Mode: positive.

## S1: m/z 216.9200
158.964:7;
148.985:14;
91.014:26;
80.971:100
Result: Likely inorganic or metal-containing ion. It comes off at 1.8 min.

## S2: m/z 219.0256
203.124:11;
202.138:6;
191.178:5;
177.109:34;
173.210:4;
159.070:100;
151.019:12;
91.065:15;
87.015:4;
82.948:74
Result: Likely inorganic or metal-containing ion. A better scan would help confirm this. It comes off at 1.9 min.

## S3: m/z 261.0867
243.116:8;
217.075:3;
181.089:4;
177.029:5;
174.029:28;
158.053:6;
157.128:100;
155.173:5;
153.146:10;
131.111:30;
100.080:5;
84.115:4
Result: Ion formula C8H18N2NaO4S+; adduct and structure open. A better scan would help confirm this. Some main peaks are unassigned, so the spectrum may be mixed. It comes off at 1.9 min.

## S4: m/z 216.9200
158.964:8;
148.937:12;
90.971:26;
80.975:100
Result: Likely inorganic or metal-containing ion. A better scan would help confirm this. It comes off at 1.8 min.

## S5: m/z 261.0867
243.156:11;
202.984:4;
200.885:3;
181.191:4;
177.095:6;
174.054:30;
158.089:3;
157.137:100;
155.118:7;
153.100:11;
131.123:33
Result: Tentative composition C8H18N2NaO4S+. Some main peaks are unassigned, so the spectrum may be mixed. It comes off at 1.8 min.

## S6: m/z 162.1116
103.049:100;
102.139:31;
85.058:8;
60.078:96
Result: Tentative composition C7H16NO3+. A better scan would help confirm this. Some main peaks are unassigned, so the spectrum may be mixed. It comes off at 1.9 min.

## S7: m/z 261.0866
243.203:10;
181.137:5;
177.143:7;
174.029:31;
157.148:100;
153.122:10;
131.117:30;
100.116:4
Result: Ion formula C8H18N2NaO4S+; adduct and structure open. A better scan would help confirm this. Some main peaks are unassigned, so the spectrum may be mixed. It comes off at 1.8 min.

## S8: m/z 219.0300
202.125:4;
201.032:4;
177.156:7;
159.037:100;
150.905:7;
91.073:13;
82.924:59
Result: Likely inorganic or metal-containing ion. A better scan would help confirm this. It comes off at 1.8 min.

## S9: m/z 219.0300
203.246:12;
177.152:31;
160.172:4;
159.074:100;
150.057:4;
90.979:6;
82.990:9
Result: Likely inorganic or metal-containing ion. A better scan would help confirm this. It comes off at 1.9 min.

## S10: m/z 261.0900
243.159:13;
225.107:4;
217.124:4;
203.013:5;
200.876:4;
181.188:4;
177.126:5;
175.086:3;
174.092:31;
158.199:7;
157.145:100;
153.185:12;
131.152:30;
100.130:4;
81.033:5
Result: Tentative composition C8H18N2NaO4S+. A better scan would help confirm this. Some main peaks are unassigned, so the spectrum may be mixed. It comes off at 1.9 min.

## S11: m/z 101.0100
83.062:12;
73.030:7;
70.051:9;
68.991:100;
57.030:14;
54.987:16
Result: Likely inorganic or metal-containing ion. A better scan would help confirm this. It comes off at 1.7 min.

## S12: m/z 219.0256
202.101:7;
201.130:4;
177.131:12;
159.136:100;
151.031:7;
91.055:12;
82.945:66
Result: Likely inorganic or metal-containing ion. A better scan would help confirm this. It comes off at 1.9 min.

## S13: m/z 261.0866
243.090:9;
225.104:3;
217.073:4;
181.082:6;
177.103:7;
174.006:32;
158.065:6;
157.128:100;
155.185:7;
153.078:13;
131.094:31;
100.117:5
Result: Ion formula C8H18N2NaO4S+; adduct and structure open. A better scan would help confirm this. Some main peaks are unassigned, so the spectrum may be mixed. It comes off at 1.9 min.

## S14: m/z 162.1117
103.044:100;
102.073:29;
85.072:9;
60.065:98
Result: Tentative composition C7H16NO3+. A better scan would help confirm this. Some main peaks are unassigned, so the spectrum may be mixed. It comes off at 1.9 min.

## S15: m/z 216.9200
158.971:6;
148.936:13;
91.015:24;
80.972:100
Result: Likely inorganic or metal-containing ion. A better scan would help confirm this. It comes off at 1.8 min.

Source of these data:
Source: Homo sapiens
Mass spectrometer: LTQ Orbitrap Velos (Thermo Scientific)
Sample: material: maternal plasma
Data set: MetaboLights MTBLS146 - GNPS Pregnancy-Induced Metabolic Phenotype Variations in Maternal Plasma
